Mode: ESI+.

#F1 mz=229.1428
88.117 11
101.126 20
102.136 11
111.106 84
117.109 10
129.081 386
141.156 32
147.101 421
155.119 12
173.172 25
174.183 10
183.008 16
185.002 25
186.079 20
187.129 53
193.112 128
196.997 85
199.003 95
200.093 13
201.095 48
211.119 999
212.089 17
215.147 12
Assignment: Ion formula probably C12H21O4+. This scan alone may not settle the call. Much of the strong signal is not assigned to this ion. Retention time: 847 s.

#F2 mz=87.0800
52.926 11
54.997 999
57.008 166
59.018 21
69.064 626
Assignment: Ion formula probably C5H11O+. This scan alone may not settle the call. Much of the strong signal is not assigned to this ion. Retention time: 848 s.

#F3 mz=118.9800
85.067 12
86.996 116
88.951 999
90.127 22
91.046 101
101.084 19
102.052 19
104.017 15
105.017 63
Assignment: Likely inorganic or metal-containing ion. Retention time: 849 s.

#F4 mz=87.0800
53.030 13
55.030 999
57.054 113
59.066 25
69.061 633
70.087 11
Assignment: Ion formula probably C5H11O+. This scan alone may not settle the call. Much of the strong signal is not assigned to this ion. Retention time: 850 s.

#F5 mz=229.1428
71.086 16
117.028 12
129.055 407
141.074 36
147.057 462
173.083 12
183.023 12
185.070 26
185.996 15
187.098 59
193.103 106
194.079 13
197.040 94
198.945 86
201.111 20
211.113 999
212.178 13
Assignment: Ion formula probably C12H21O4+. This scan alone may not settle the call. Much of the strong signal is not assigned to this ion. Retention time: 850 s.

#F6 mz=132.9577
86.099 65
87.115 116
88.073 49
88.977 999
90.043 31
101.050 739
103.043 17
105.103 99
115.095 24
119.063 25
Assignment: Likely inorganic or metal-containing ion. This scan alone may not settle the call. Retention time: 851 s.

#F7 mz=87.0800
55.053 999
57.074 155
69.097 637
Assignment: Ion formula probably C5H11O+. This scan alone may not settle the call. Much of the strong signal is not assigned to this ion. Retention time: 851 s.

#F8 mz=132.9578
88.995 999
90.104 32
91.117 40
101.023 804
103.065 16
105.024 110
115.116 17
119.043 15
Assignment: Likely inorganic or metal-containing ion. This scan alone may not settle the call. Retention time: 852 s.

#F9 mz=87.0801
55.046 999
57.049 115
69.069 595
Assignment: Ion formula C5H11O+; adduct and structure open. This scan alone may not settle the call. Much of the strong signal is not assigned to this ion. Retention time: 852 s.

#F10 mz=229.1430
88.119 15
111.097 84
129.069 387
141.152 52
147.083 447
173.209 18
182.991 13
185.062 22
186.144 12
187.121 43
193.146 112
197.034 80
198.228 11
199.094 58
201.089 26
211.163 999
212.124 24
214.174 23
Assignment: Ion formula probably C12H21O4+. This scan alone may not settle the call. Much of the strong signal is not assigned to this ion. Retention time: 852 s.

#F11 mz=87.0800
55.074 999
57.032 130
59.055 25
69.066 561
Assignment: Ion formula C5H11O+; adduct and structure open. This scan alone may not settle the call. Much of the strong signal is not assigned to this ion. Retention time: 853 s.

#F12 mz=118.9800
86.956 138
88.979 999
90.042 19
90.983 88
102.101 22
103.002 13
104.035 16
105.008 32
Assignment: Likely inorganic or metal-containing ion. This scan alone may not settle the call. Retention time: 854 s.

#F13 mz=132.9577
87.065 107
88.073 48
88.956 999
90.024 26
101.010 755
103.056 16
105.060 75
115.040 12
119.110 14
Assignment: Likely inorganic or metal-containing ion. This scan alone may not settle the call. Retention time: 854 s.

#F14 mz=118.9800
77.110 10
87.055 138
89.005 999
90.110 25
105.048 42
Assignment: Likely inorganic or metal-containing ion. This scan alone may not settle the call. Retention time: 855 s.

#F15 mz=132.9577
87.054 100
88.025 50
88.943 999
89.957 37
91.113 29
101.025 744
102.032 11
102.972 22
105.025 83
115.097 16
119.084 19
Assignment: Likely inorganic or metal-containing ion. This scan alone may not settle the call. Retention time: 855 s.

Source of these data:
Sample origin: Homo sapiens
MS platform: LTQ Orbitrap Velos (Thermo Scientific)
Sample: material: maternal plasma
Title: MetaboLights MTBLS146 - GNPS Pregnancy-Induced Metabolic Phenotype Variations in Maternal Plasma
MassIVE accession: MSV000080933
